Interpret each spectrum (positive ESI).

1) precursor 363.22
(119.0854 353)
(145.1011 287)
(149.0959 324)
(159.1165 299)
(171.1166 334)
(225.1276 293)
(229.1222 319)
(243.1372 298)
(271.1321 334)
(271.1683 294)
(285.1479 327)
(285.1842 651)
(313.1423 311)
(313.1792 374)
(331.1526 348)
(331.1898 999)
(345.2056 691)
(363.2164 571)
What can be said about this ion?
Small ions: 171.1166 C13H15+, 159.1165 C12H15+, 149.0959 C10H13O+, 119.0854 C9H11+. No confident formula. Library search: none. Eluted at 573 s.

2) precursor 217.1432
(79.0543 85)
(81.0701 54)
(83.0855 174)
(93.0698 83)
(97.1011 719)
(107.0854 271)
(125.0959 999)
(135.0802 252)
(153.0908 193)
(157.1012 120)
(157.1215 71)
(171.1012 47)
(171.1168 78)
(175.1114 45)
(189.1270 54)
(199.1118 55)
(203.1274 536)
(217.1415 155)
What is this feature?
Small ions: 125.0959 C8H13O+, 97.1011 C7H13+, 83.0855 C6H11+, 81.0701 C6H9+. No confident formula. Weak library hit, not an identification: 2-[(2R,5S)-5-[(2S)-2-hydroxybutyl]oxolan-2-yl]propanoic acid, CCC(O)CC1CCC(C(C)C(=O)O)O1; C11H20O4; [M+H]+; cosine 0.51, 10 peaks. Eluted at 553 s.

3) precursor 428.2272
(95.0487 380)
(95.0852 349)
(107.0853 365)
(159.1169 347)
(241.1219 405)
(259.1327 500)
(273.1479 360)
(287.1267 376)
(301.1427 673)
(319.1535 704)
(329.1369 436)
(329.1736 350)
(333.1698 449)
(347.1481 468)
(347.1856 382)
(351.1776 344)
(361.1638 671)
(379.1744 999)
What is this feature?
Small ions: 159.1169 C12H15+, 107.0853 C8H11+, 95.0852 C7H11+. No confident formula. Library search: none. Eluted at 543 s.

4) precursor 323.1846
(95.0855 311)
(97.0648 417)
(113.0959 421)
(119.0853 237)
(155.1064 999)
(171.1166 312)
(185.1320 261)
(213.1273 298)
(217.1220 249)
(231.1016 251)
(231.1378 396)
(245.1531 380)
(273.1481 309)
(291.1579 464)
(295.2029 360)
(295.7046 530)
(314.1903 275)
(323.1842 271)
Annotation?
Small ions: 171.1166 C13H15+, 155.1064 C9H15O2+, 119.0853 C9H11+, 113.0959 C7H13O+, 97.0648 C6H9O+, 95.0855 C7H11+. No confident formula. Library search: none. Eluted at 550 s.

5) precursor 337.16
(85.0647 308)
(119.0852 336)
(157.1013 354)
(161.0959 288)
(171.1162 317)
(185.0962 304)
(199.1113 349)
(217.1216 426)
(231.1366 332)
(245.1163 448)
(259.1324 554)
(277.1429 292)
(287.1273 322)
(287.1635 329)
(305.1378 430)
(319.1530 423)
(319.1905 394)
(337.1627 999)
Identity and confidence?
Reads as calcium adduct ion (CaC13H31NO4S+). Eluted at 509 s.

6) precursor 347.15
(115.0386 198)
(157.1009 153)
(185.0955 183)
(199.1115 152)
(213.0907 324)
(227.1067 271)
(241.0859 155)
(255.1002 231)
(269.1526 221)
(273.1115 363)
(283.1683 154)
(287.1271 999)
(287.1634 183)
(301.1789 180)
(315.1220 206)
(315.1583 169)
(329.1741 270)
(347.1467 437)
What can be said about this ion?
Small ions: 157.1009 C12H13+, 115.0386 C5H7O3+. No confident formula. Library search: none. Eluted at 525 s.

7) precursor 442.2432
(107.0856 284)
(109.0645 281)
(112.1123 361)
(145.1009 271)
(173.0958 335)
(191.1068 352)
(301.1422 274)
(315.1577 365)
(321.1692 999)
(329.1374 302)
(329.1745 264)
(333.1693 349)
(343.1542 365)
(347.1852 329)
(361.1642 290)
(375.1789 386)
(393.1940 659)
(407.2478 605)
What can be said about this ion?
Small ions: 112.1123 C7H14N+, 109.0645 C7H9O+, 107.0856 C8H11+. No confident formula. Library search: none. Eluted at 538 s.

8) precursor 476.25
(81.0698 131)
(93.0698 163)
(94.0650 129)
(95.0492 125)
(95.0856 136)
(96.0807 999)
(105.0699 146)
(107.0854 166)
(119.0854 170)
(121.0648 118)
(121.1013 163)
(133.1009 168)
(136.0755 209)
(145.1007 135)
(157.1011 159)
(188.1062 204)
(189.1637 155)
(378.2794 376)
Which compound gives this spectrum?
Small ions: 157.1011 C12H13+, 136.0755 C8H10NO+, 133.1009 C10H13+, 121.1013 C9H13+, 121.0648 C8H9O+, 119.0854 C9H11+, 107.0854 C8H11+, 105.0699 C8H9+, 96.0807 C6H10N+, 95.0856 C7H11+, 95.0492 C6H7O+, 94.0650 C6H8N+, 93.0698 C7H9+, 81.0698 C6H9+. No confident formula. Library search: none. Eluted at 569 s.

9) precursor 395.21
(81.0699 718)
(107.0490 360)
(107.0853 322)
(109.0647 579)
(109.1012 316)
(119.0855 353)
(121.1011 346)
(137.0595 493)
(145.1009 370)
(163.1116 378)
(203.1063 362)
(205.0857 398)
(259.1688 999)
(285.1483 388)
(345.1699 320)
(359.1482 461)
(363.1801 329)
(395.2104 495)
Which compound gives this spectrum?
Small ions: 163.1116 C11H15O+, 121.1011 C9H13+, 119.0855 C9H11+, 109.1012 C8H13+, 109.0647 C7H9O+, 107.0853 C8H11+, 107.0490 C7H7O+, 81.0699 C6H9+. No confident formula. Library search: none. Eluted at 565 s.

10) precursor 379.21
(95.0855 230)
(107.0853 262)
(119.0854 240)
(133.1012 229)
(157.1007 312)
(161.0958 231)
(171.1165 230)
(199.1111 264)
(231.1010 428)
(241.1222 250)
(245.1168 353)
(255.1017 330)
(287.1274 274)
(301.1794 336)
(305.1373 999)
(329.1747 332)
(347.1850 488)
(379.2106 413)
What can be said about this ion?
Small ions: 171.1165 C13H15+, 157.1007 C12H13+, 133.1012 C10H13+, 119.0854 C9H11+, 107.0853 C8H11+, 95.0855 C7H11+. No confident formula. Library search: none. Eluted at 556 s.

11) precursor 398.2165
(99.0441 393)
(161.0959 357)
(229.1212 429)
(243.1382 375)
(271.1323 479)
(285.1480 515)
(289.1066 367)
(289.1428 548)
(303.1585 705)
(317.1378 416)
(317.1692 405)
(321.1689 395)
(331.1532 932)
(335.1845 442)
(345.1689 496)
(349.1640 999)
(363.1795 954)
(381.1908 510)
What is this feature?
Small ions: 99.0441 C5H7O2+. No confident formula. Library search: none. Eluted at 495 s.

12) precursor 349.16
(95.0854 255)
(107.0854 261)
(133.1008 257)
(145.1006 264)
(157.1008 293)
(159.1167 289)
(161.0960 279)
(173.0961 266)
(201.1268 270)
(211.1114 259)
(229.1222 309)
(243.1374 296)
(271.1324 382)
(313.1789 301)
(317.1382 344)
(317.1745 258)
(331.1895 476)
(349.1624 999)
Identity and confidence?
Reads as calcium adduct ion (CaC14H31NO4S+). Eluted at 502 s.

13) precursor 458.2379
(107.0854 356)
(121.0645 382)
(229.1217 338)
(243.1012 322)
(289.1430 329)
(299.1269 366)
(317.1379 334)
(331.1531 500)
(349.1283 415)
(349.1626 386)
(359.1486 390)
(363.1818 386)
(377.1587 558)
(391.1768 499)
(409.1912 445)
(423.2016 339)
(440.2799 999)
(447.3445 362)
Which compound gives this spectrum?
Small ions: 121.0645 C8H9O+, 107.0854 C8H11+. No confident formula. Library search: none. Eluted at 489 s.

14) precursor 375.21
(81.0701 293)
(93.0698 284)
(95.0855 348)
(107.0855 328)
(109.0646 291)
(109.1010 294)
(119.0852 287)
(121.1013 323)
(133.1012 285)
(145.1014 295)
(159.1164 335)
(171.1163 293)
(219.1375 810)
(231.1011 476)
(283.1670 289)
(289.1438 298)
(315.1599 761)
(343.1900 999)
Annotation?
Small ions: 171.1163 C13H15+, 159.1164 C12H15+, 133.1012 C10H13+, 121.1013 C9H13+, 119.0852 C9H11+, 109.1010 C8H13+, 109.0646 C7H9O+, 107.0855 C8H11+, 95.0855 C7H11+, 93.0698 C7H9+, 81.0701 C6H9+. No confident formula. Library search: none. Eluted at 604 s.

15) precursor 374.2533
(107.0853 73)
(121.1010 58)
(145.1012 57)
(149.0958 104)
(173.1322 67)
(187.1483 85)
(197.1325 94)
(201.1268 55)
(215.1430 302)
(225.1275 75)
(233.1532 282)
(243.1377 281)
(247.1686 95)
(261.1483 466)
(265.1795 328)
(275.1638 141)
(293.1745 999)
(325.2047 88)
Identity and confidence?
Small ions: 173.1322 C13H17+, 149.0958 C10H13O+, 121.1010 C9H13+, 107.0853 C8H11+. No confident formula. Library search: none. Eluted at 614 s.
